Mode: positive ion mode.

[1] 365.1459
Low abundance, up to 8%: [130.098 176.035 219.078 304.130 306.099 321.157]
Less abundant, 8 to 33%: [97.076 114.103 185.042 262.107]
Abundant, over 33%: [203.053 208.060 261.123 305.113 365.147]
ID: By mass alone: 130.098 C5H12N3O+, 114.103 C5H12N3+, 97.076 C5H9N2+. Elutes at 2.4 min.

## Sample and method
Organism or sample type: Stachytarpheta cayennensis
Mass spectrometer: Q Exactive
Sample metadata: material: plant; extract: methanol-water (4:1); latitude and longitude as deposited: 21.63 N, 158.04 W; method: C18 reverse phase, positive mode, Q Exactive
Title: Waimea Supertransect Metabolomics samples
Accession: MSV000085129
